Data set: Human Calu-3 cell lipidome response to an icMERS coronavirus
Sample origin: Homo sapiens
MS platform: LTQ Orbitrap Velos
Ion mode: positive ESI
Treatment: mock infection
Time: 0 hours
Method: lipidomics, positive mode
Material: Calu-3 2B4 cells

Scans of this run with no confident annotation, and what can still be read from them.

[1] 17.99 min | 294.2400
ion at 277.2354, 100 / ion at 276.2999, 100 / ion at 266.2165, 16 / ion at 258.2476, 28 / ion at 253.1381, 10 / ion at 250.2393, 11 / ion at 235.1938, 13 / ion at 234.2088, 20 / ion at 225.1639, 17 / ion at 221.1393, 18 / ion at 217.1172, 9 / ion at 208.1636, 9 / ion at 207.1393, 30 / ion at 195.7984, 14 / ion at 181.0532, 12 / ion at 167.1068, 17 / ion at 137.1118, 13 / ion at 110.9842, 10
Ion formula probably C16H33NNaO2+. Another ion of the same compound would help confirm this. Much of the strong signal is not assigned to this ion.

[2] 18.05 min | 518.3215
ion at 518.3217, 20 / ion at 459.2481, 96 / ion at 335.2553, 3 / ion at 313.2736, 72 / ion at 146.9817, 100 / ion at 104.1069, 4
A weak lead: LPC 16:0, C24H50NO7P, [M+Na]+.
Peak assignments: 146.9817 C2H5NaO4P+; 313.2736 C19H37O3+; 459.2481 C21H41NaO7P+; 518.3217 C24H50NNaO7P+ precursor

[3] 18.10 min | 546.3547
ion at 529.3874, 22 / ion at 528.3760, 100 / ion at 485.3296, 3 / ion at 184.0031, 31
Composition C28H53NO7P+; not identified further. This scan alone may not settle the call. Much of the strong signal is not assigned to this ion.

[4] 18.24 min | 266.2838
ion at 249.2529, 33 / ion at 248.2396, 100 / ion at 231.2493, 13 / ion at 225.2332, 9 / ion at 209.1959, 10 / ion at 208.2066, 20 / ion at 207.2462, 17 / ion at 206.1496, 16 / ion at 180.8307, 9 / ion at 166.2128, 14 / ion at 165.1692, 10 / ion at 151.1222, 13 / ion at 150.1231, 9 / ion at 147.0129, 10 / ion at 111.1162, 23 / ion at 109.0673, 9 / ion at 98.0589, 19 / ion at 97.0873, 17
Ion formula probably C18H36N+. Much of the strong signal is not assigned to this ion.

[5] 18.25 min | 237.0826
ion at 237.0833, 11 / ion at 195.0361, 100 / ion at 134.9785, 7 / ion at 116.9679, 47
Probably not a sample metabolite as such: calcium adduct ion, CaC8H21O3S+.

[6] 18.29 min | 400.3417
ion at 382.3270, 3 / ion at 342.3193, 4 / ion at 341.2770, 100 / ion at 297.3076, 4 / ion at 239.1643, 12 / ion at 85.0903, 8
Ion formula probably C23H46NO4+. Much of the strong signal is not assigned to this ion.

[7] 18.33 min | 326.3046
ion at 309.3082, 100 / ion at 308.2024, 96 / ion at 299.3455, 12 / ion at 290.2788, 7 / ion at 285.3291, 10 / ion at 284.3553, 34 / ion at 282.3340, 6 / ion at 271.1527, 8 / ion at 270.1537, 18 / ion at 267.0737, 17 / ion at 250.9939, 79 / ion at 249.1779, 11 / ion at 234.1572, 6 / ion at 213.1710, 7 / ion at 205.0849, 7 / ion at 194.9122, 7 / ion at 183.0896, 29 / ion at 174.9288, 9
Ion formula probably C20H40NO2+. Much of the strong signal is not assigned to this ion.

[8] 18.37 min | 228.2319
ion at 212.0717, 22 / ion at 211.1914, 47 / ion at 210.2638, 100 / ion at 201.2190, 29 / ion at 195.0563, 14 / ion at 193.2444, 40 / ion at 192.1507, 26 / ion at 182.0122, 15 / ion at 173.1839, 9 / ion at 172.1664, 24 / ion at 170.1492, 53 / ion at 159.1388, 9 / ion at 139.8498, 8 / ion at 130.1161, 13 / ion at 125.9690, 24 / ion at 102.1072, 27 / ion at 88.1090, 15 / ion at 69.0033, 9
Ion formula probably C14H30NO+. This scan alone may not settle the call. Much of the strong signal is not assigned to this ion.

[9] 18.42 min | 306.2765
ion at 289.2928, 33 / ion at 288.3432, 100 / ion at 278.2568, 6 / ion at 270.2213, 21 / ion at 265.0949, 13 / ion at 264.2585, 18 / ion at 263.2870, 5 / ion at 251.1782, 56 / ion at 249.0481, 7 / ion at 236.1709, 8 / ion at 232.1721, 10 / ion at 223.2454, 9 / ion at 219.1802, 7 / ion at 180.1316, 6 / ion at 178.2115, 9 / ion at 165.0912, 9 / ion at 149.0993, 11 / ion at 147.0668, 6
Ion formula probably C18H37NNaO+. Another ion of the same compound would help confirm this. Much of the strong signal is not assigned to this ion.

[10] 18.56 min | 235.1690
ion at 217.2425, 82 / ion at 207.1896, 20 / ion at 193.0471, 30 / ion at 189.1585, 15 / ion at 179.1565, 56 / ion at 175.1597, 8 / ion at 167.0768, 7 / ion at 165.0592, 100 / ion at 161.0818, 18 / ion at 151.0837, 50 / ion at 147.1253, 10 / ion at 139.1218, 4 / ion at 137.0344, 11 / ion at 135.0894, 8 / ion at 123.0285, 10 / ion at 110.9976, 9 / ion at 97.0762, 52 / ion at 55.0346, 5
Composition C15H23O2+; not identified further. This scan alone may not settle the call. Much of the strong signal is not assigned to this ion.

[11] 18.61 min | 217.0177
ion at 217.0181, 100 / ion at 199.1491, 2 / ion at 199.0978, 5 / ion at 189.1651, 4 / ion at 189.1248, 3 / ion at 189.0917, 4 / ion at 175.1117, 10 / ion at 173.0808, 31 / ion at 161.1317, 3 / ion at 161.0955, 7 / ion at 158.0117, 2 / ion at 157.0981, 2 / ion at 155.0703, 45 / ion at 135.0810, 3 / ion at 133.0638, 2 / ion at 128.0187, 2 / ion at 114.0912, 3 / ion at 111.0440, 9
Fragments with one fitting formula: 111.0440 C6H7O2+.

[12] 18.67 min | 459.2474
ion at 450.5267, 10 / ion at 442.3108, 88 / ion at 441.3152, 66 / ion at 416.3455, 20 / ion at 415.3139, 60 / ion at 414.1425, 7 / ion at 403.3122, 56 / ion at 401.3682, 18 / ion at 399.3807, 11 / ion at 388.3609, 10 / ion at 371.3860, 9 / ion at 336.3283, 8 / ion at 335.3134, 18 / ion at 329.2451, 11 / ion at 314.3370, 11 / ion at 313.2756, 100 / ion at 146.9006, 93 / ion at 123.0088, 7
Ion formula probably C21H41NaO7P+. This scan alone may not settle the call.

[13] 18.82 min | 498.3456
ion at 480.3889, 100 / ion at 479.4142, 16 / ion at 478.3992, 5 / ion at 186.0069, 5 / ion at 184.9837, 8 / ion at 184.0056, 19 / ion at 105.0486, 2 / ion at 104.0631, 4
Ion formula probably C24H51NO7P+. What was isolated is the M+2 isotope of that ion.

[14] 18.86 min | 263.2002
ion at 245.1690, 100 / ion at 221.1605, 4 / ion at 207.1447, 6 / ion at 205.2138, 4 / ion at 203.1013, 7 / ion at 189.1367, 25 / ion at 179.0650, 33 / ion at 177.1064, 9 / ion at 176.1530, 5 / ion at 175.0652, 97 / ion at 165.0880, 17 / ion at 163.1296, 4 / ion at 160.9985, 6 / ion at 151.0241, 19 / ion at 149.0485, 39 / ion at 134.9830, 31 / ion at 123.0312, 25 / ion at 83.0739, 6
Composition C17H27O2+; not identified further. This scan alone may not settle the call. Much of the strong signal is not assigned to this ion.

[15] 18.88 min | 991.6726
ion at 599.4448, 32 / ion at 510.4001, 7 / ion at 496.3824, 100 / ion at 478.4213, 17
Composition C48H101N2O14P2+; not identified further. This scan alone may not settle the call.

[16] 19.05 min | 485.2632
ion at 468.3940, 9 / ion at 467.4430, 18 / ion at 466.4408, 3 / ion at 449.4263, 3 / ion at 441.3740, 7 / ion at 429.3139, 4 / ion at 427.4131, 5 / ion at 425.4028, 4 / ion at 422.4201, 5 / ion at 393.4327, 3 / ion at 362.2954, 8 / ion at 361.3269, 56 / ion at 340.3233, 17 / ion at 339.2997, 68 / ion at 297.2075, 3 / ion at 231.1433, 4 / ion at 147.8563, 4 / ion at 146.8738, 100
Composition C23H43NaO7P+; not identified further. This scan alone may not settle the call. Much of the strong signal is not assigned to this ion.

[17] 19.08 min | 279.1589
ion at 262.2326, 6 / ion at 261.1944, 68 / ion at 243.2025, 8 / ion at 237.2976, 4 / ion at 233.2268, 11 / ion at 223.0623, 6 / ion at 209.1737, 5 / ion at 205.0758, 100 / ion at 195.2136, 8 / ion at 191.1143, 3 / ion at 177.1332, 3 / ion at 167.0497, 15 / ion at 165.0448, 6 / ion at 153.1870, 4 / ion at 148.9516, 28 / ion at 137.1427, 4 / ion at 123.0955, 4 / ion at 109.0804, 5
Composition C16H23O4+; not identified further. This scan alone may not settle the call. Much of the strong signal is not assigned to this ion.

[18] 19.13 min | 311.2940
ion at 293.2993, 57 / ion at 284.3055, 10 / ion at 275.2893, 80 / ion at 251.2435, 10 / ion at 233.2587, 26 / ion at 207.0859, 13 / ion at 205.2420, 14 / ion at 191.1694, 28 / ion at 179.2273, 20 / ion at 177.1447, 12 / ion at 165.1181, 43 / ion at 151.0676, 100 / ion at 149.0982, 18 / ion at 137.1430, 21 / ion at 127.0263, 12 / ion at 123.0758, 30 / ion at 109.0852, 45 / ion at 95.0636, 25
Ion formula probably C20H39O2+. Much of the strong signal is not assigned to this ion.

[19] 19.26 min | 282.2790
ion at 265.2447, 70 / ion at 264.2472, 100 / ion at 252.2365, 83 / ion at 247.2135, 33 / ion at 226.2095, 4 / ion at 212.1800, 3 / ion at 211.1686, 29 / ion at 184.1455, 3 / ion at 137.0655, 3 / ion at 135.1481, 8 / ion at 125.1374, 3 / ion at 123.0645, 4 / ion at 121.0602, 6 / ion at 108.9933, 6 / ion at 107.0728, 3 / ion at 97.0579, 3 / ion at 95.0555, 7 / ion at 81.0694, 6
Ion formula probably C18H36NO+. Much of the strong signal is not assigned to this ion.

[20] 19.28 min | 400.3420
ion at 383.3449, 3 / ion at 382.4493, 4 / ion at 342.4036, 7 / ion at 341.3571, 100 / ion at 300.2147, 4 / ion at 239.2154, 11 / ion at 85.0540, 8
Ion formula probably C23H46NO4+. Much of the strong signal is not assigned to this ion.

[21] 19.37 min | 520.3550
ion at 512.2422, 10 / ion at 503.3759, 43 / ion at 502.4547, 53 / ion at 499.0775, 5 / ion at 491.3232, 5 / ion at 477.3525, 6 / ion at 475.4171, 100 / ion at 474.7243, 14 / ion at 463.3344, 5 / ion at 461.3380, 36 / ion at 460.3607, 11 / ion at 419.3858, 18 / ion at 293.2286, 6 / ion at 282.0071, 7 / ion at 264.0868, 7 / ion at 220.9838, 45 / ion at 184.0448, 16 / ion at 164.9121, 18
Ion formula probably C30H51NO4P+. This scan alone may not settle the call. Much of the strong signal is not assigned to this ion.

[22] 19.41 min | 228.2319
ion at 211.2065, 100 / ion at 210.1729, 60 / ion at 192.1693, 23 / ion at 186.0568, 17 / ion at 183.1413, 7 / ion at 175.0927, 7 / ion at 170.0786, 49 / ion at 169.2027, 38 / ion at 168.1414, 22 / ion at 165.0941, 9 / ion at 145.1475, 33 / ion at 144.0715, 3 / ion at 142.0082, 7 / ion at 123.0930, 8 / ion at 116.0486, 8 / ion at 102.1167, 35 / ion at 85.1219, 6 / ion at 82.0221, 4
Ion formula probably C14H30NO+. Much of the strong signal is not assigned to this ion.

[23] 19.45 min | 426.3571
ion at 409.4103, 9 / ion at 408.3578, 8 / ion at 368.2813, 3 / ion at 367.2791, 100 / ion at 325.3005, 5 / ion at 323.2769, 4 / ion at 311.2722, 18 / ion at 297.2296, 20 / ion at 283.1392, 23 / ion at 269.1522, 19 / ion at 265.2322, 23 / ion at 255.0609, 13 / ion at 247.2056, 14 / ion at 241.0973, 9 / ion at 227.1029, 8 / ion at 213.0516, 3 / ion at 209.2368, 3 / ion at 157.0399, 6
Ion formula probably C25H48NO4+. Much of the strong signal is not assigned to this ion.

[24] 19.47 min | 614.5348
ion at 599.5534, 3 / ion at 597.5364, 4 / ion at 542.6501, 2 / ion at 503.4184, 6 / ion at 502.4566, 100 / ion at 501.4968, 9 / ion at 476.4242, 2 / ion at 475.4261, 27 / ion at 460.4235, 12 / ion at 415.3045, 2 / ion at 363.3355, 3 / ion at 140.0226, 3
Ion formula probably C36H72NO6+. This scan alone may not settle the call.

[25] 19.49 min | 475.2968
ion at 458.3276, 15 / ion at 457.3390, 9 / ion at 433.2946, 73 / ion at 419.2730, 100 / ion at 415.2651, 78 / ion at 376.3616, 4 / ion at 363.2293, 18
Composition C28H44O4P+; not identified further. This scan alone may not settle the call. Much of the strong signal is not assigned to this ion.
